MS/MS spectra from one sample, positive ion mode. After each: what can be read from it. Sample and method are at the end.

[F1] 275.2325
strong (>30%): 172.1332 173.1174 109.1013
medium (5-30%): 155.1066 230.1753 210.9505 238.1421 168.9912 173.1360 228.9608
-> Candidate ion formulas, none certain: C14H31N2O3+ (score 0.11, explains 38%). Losses from the precursor: C2H7N to 230.1753. Eluted at 369 s.

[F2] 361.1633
strong (>30%): 361.1631 [precursor]
medium (5-30%): 343.1544 [C20H23O5+ (H2O lost)] 344.2592 202.1231 315.1583 [C19H23O4+ (CH2O2 lost)] 145.1014 [C11H13+] 107.0855 [C8H11+] 343.1921 297.1473 [C19H21O3+ (CH2O2 + H2O lost)] 343.1180
-> C20H25O6+; most likely C20H24O6 as [M+H]+. No structure assigned. Estimated probability 0.84. Eluted at 369 s.

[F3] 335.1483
strong (>30%): 335.1465 [precursor] 317.1383 [C18H21O5+ (H2O lost)] 317.1746
medium (5-30%): 319.1542 273.1486 [C17H21O3+ (CH2O3 lost)] 271.1334 [C17H19O3+ (CH2O2 + H2O lost)] 157.1011 [C12H13+] 171.1172 [C13H15+] 289.1423 [C17H21O4+ (CH2O2 lost)] 187.1110 [C13H15O+]
-> C18H23O6+; most likely C18H22O6 as [M+H]+. No structure assigned. Estimated probability 0.72. Eluted at 364 s.

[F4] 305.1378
strong (>30%): 305.1366 [precursor]
medium (5-30%): 75.0443 [C3H7O2+] 287.1649 259.1335 [C16H19O3+ (CH2O2 lost)] 157.1012 [C12H13+] 227.1435 [C16H19O+ (CH2O4 lost)] 171.1167 [C13H15+] 199.1118 [C14H15O+] 159.1170 [C12H15+] 217.1229 [C14H17O2+ (C3H4O3 lost)]
-> Ion formula C17H21O5+; adduct and structure open. A better scan would help confirm this. Estimated probability 0.94. Eluted at 353 s.

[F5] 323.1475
strong (>30%): 323.1473 [precursor]
medium (5-30%): 307.1507 305.1375 [C17H21O5+ (H2O lost)] 189.1271 [C13H17O+] 277.1439 [C16H21O4+ (CH2O2 lost)] 259.1325 [C16H19O3+ (CH2O2 + H2O lost)] 305.1739 217.1225 [C14H17O2+] 289.1427 287.1623
-> C17H23O6+; most likely C17H22O6 as [M+H]+. No structure assigned. A better scan would help confirm this. Estimated probability 0.77. Eluted at 363 s.

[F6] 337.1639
strong (>30%): 337.1628 [precursor] 315.1160 319.1531 [C18H23O5+ (H2O lost)] 273.1482 [C17H21O3+ (CH2O2 + H2O lost)] 101.0596 [C5H9O2+]
medium (5-30%): 291.1596 [C17H23O4+ (CH2O2 lost)] 245.1540 [C16H21O2+ (C2H4O4 lost)] 231.1378 [C15H19O2+] 107.0856 [C8H11+] 303.1582
-> C18H25O6+; most likely C18H24O6 as [M+H]+. No structure assigned. Estimated probability 0.93. Eluted at 370 s.

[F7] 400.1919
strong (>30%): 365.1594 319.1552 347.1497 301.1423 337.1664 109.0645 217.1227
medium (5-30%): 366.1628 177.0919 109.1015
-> By mass alone: 109.1015 C8H13+. Eluted at 362 s.

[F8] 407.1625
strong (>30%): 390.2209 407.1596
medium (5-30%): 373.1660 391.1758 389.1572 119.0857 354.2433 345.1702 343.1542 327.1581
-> Ion formula probably C22H28ClO5+. A better scan would help confirm this. Some main peaks are unassigned, so the spectrum may be mixed. Eluted at 364 s.

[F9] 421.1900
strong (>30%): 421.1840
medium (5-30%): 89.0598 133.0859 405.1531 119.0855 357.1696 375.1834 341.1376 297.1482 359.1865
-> Losses from the precursor: CH2O2 to 375.1834. By mass alone: 119.0855 C9H11+, 89.0598 C4H9O2+. Commonly read as 89.0598 (polyethylene glycol unit), though other structures fit. Eluted at 354 s.

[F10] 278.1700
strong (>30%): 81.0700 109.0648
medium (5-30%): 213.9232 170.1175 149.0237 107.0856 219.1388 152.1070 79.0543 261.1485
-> Candidate ion formulas, none certain: C11H24N3O5+ (score 0.08, explains 65%). By mass alone: 107.0856 C8H11+, 81.0700 C6H9+, 79.0543 C6H7+. Eluted at 364 s.

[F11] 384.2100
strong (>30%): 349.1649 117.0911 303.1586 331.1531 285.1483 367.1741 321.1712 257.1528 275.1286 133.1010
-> By mass alone: 133.1010 C10H13+. Eluted at 364 s.

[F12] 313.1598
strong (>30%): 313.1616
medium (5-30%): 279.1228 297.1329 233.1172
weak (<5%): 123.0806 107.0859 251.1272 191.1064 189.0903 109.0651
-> By mass alone: 107.0859 C8H11+. Eluted at 350 s.

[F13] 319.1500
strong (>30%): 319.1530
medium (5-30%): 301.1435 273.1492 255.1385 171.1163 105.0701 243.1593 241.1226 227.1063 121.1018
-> By mass alone: 121.1018 C9H13+, 105.0701 C8H9+. Eluted at 350 s.

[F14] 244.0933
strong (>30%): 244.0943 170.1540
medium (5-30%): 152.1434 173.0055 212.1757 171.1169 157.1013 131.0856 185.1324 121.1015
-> Ion formula probably C12H15NNaO3+. A better scan would help confirm this. Some main peaks are unassigned, so the spectrum may be mixed. Eluted at 354 s.

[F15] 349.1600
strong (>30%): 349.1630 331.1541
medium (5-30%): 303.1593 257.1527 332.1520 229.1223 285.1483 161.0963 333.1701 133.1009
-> By mass alone: 133.1009 C10H13+. Eluted at 349 s.

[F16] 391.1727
strong (>30%): 149.0234 [C8H5O3+]
medium (5-30%): 391.1729 [precursor] 150.0268 123.0805 [C8H11O+] 167.0338 [C8H7O4+]
weak (<5%): 124.0886 373.1639 327.1581 375.1803 345.1712
-> C21H27O7+; most likely C21H26O7 as [M+H]+. No structure assigned. Estimated probability 0.77. Eluted at 367 s.

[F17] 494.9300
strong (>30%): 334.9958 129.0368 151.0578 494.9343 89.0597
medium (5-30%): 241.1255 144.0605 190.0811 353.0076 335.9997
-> By mass alone: 89.0597 C4H9O2+. Commonly read as 89.0597 (polyethylene glycol unit), though other structures fit. Eluted at 358 s.

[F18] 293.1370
strong (>30%): 293.1366 [precursor] 101.0599 [C5H9O2+] 275.1277 [C16H19O4+ (H2O lost)]
medium (5-30%): 252.1567 248.1288 166.1227 247.1322 [C15H19O3+ (CH2O2 lost)] 107.0855 [C8H11+] 229.1219 [C15H17O2+ (CH2O2 + H2O lost)] 275.1651
-> Ion formula C16H21O5+; adduct and structure open. A better scan would help confirm this. Estimated probability 0.96. Eluted at 362 s.

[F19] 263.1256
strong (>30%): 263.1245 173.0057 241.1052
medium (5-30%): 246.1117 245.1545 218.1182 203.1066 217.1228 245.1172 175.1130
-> No annotation. Eluted at 361 s.

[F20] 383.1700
strong (>30%): 349.1664 367.1780 303.1593 [C18H23O4+ (CH4O4 lost)] 331.1552 349.1289 [C18H21O7+ (CH6O lost)] 257.1540 [C17H21O2+] 347.1503 [C19H23O6+ (2 H2O lost)] 243.1380 [C16H19O2+] 303.1225 [C17H19O5+ (C2H8O3 lost)] 231.1386 [C15H19O2+]
-> C19H27O8+; most likely C19H26O8 as [M+H]+. No structure assigned. Estimated probability 0.83. Eluted at 353 s.

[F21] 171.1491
strong (>30%): 109.1012 [C8H13+ (CH6N2O lost)] 148.9770 171.1492 [precursor]
medium (5-30%): 89.0710 [C3H9N2O+ (C6H10 lost)] 130.9664 148.0184 97.0077 155.1067 130.0079 83.0857 [C6H11+ (C3H8N2O lost)]
-> C9H19N2O+; most likely C9H18N2O as [M+H]+. No structure assigned. A better scan would help confirm this. Estimated probability 0.78. Eluted at 364 s.

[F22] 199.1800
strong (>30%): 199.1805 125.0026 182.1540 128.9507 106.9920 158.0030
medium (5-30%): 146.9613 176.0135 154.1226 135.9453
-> Ion formula probably C11H23N2O+. This spectrum alone may not be enough to confirm it. Some main peaks are unassigned, so the spectrum may be mixed. Eluted at 348 s.

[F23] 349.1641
strong (>30%): 349.1627 [precursor] 331.1531 [C19H23O5+ (H2O lost)]
medium (5-30%): 285.1483 [C18H21O3+ (CH2O2 + H2O lost)] 257.1532 [C17H21O2+ (C2H4O4 lost)] 303.1580 [C18H23O4+ (CH2O2 lost)] 315.1584 331.1903 119.0855 [C9H11+] 157.1013 [C12H13+] 313.1804
-> C19H25O6+; most likely C19H24O6 as [M+H]+. No structure assigned. Estimated probability 0.83. Eluted at 368 s.

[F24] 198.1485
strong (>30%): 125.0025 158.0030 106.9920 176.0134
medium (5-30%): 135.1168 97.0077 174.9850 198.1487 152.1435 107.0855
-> Ion formula probably C11H20NO2+. A better scan would help confirm this. Some main peaks are unassigned, so the spectrum may be mixed. Eluted at 352 s.

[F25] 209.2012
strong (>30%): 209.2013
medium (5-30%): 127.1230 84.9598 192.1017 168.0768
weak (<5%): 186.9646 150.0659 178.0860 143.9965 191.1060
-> Ion formula probably C13H25N2+. Eluted at 350 s.

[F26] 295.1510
strong (>30%): 295.1504 [precursor]
medium (5-30%): 277.1431 [C14H22NaO4+ (H2O lost)] 107.0855 [C8H11+] 165.0909 [C10H13O2+] 259.1331 81.0699 [C6H9+] 217.1216 189.0912 [C12H13O2+] 111.0805 [C7H11O+] 189.1268 [C13H17O+]
-> Ion formula probably C14H24NaO5+. Estimated probability 0.60. Eluted at 356 s.

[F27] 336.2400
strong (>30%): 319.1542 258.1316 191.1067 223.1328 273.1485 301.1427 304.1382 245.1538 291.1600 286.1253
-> No confident match or formula. Eluted at 355 s.

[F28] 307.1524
strong (>30%): 307.1518 [precursor]
medium (5-30%): 289.1435 [C17H21O4+ (H2O lost)] 261.9720 247.9574 289.9671 243.1375 [C16H19O2+ (CH2O2 + H2O lost)] 173.1329 [C13H17+] 119.0857 [C9H11+] 151.0755 [C9H11O2+] 145.1013 [C11H13+]
-> Ion formula probably C17H23O5+. Estimated probability 0.84. Eluted at 367 s.
Structure candidates for C17H22O5 [M+H]+, most likely first: Arnicolide A, CC(=O)OC1C2C(CC(C)C3C=CC(=O)C31C)OC(=O)C2C (0.14) | CC(=O)OC1CC2(C)CCC3C(C)C(=O)OC3C2=C(C)C1=O (0.04) | not listed (0.82)

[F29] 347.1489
strong (>30%): 331.1541 303.1577 [C18H23O4+ (CO2 lost)] 285.1479 [C18H21O3+ (CH2O3 lost)] 243.1380 [C16H19O2+] 333.1695 313.1432 332.1539 257.1544 [C17H21O2+ (C2H2O4 lost)] 331.1909 315.1586
-> Ion formula probably C19H23O6+. Estimated probability 0.72. Eluted at 361 s.

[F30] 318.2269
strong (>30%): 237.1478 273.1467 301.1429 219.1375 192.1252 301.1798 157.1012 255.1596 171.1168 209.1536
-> By mass alone: 171.1168 C13H15+, 157.1012 C12H13+. Eluted at 355 s.

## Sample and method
Source given for the study: environmental samples
Instrument: Q Exactive
Preparation in this study: Seawater extracted on PPL solid-phase cartridges, eluted with methanol; LC-MS/MS in positive mode on a Q Exactive.
Method: positive mode
Material: seawater dissolved organic matter
Extract: PPL solid-phase extraction
Project: Marine DOM Hawaii K-Bay Survey
Repository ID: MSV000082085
